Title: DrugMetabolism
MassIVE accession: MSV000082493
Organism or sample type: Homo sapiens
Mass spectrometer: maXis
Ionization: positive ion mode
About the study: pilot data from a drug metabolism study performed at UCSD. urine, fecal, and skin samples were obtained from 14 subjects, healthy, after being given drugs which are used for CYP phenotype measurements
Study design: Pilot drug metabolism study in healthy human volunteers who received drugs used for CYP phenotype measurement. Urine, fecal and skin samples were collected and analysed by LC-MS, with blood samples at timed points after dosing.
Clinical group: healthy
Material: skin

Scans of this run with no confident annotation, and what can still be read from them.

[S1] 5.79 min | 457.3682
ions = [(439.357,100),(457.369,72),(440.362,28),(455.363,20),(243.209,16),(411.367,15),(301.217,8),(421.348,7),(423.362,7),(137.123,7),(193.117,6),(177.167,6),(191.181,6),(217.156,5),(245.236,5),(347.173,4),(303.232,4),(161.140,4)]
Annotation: Ion C30H49O3+, likely [M+H]+ of C30H48O3; structure open. Confidence 0.75.
Annotated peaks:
  439.357: C30H47O2+ (H2O lost)
  421.348: C30H45O+ (2 H2O lost)
  303.232: C20H31O2+ (C10H18O lost)
  301.217: C20H29O2+ (C10H20O lost)
  243.209: C18H27+
  217.156: C15H21O+

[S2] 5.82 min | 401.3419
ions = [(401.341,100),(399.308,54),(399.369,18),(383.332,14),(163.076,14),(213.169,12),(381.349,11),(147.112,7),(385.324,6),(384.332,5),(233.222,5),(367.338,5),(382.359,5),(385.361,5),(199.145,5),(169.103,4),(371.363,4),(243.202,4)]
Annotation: Ion formula probably C27H45O2+.

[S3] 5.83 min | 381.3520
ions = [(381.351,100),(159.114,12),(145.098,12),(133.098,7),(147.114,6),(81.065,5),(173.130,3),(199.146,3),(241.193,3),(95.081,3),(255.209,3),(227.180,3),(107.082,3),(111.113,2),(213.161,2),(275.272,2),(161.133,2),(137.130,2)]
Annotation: Ion formula probably C28H45+. This scan alone may not settle the call.

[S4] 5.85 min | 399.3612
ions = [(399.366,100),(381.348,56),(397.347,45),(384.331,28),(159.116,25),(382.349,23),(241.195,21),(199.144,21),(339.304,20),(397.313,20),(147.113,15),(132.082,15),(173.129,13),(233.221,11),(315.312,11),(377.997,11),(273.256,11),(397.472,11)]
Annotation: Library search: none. Formula: undetermined. Mass differences fit H2O to 381.348. Fragments with one fitting formula: 159.116 C12H15+.

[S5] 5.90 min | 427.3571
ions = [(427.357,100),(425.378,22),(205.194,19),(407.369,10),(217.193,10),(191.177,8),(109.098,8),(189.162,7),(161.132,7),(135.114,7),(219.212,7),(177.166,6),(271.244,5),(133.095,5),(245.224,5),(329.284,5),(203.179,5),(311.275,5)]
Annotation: Ion C29H47O2+, likely [M+H]+ of C29H46O2; structure open.

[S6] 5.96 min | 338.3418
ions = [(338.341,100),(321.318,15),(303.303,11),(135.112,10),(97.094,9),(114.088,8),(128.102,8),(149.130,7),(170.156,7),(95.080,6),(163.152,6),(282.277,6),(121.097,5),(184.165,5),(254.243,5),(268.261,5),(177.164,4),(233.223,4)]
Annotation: Ion formula probably C22H44NO+.

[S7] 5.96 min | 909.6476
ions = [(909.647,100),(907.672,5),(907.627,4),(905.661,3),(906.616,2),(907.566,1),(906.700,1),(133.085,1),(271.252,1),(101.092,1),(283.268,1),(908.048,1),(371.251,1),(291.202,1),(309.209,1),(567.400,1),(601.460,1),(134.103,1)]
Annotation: Ion formula probably C46H94NaO15+. Another ion of the same compound would help confirm this.

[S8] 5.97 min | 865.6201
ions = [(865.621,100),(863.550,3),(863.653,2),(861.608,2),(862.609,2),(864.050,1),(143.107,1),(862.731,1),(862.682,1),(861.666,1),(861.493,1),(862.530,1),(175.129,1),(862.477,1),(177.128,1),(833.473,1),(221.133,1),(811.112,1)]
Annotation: Ion formula probably C44H90NaO14+. Another ion of the same compound would help confirm this.

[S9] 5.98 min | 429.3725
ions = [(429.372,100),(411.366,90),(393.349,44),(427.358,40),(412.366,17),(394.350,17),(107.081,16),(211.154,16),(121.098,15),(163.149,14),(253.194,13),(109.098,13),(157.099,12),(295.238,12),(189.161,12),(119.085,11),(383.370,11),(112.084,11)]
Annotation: Ion formula probably C29H49O2+.

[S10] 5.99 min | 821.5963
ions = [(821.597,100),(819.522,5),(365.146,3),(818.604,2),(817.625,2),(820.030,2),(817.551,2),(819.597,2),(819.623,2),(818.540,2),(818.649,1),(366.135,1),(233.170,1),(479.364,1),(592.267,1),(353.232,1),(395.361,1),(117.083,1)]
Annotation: Ion formula C42H86NaO13+; adduct and structure open. Another ion of the same compound would help confirm this.

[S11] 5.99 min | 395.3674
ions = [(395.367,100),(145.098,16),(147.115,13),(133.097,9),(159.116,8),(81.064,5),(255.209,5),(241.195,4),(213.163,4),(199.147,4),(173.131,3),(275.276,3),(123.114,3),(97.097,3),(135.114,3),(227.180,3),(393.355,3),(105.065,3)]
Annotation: Ion formula probably C29H47+. This scan alone may not settle the call.

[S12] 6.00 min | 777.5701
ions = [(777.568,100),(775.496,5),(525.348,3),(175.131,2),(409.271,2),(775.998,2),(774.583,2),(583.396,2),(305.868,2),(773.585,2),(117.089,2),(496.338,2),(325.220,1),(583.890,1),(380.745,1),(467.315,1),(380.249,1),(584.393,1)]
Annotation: Ion formula C40H82NaO12+; adduct and structure open. Another ion of the same compound would help confirm this.

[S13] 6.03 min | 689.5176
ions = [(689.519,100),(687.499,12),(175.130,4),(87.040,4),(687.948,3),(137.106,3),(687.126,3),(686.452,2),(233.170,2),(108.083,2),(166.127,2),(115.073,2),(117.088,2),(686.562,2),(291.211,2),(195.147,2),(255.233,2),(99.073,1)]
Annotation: Ion formula probably C36H74NaO10+. Another ion of the same compound would help confirm this.

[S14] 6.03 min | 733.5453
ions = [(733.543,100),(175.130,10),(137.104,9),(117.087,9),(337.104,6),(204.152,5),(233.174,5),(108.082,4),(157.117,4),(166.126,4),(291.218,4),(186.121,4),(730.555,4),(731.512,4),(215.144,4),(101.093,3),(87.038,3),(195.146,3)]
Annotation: Ion formula probably C38H78NaO11+. Another ion of the same compound would help confirm this.

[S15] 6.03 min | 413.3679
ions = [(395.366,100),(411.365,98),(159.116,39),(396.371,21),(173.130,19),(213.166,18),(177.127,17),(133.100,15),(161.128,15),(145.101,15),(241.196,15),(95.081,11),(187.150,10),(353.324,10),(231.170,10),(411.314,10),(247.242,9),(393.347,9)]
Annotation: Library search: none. Formula: undetermined. Fragments with one fitting formula: 159.116 C12H15+, 145.101 C11H13+.

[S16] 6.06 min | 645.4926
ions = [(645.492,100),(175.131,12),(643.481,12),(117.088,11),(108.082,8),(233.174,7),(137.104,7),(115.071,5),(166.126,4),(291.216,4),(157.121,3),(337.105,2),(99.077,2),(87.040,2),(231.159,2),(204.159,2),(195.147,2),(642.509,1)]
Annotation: Ion formula C34H70NaO9+; adduct and structure open. Another ion of the same compound would help confirm this.

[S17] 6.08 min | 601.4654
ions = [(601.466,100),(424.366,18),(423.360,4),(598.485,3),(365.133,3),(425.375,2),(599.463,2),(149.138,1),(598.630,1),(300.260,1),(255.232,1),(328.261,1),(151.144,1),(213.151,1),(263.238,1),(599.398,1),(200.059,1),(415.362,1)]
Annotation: Ion formula C32H66NaO8+; adduct and structure open. Another ion of the same compound would help confirm this.

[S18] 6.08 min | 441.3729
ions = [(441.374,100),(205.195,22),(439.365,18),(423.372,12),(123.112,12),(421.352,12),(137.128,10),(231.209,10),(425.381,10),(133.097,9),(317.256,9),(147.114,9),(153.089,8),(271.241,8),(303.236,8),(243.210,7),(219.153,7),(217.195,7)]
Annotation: Ion formula probably C30H49O2+.

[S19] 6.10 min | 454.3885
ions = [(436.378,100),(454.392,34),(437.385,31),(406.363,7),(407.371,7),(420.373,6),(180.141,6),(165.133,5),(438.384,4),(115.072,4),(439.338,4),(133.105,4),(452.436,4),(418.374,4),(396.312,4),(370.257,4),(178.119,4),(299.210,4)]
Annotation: Ion formula probably C27H52NO4+. Confidence 0.59.
Annotated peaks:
  454.392: C27H52NO4+ (precursor)
  436.378: C27H50NO3+ (H2O lost)
  406.363: C26H48NO2+ (CH4O2 lost)

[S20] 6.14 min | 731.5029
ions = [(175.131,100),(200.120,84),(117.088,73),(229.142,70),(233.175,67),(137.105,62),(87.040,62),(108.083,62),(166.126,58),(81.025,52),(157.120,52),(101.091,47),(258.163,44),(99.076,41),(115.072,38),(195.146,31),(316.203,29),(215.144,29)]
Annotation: Ion formula probably C41H73NaO7P+. Another ion of the same compound would help confirm this.

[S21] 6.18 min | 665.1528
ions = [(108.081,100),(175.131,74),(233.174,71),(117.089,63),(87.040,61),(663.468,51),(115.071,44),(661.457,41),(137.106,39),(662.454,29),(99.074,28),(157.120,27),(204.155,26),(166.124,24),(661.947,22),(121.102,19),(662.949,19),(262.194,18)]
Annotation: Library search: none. Formula: undetermined. Fragments with one fitting formula: 121.102 C9H13+, 108.081 C7H10N+.

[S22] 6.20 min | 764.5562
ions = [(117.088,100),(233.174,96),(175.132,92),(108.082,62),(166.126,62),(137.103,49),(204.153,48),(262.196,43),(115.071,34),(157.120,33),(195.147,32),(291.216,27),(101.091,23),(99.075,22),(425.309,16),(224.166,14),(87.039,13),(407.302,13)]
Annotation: Ion formula probably C42H79NNaO9+. Another ion of the same compound would help confirm this.

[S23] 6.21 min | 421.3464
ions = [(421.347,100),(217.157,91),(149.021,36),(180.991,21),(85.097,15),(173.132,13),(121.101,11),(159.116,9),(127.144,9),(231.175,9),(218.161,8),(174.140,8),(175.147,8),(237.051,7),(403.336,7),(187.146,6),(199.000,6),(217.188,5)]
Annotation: Ion formula probably C30H45O+. Confidence 0.61.
Ranked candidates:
  CC(C)C1C(O)CC2(C)CCC3(C)C(=CCC4C5(C)C=CC(=O)C(C)(C)C5CCC43C)C12 as [M+H-H2O]+: 0.10
  C=C1CCC2(C)CCC3(C)C(=CCC4C5(C)CCC(=O)C(C)(C)C5C=CC43C)C2C1C as [M+H]+: 0.04
  none of these: 0.86
Annotated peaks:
  421.347: C30H45O+ (precursor)
  403.336: C30H43+ (H2O lost)
  231.175: C16H23O+ (C14H22 lost)
  217.157: C15H21O+
  187.146: C14H19+
  175.147: C13H19+
  173.132: C13H17+
  159.116: C12H15+
  121.101: C9H13+

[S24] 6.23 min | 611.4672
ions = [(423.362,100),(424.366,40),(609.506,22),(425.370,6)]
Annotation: Ion C39H63O5+, likely [M+H]+ of C39H62O5; structure open. Likely class: Prenol lipids. Confidence 0.88.
Annotated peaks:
  423.362: C30H47O+ (C9H16O4 lost)

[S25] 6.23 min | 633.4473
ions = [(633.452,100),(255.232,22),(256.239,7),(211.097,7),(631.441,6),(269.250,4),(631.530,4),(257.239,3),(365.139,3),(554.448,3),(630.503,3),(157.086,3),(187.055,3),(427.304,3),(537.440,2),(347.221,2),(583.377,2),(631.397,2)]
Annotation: Ion C39H62NaO5+, likely [M+Na]+ of C39H62O5; structure open. Likely class: Prenol lipids. Another ion of the same compound would help confirm this. Confidence 0.83.
Annotated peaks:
  633.452: C39H62NaO5+ (precursor)
  255.232: C16H31O2+
  211.097: C11H15O4+
  157.086: C8H13O3+
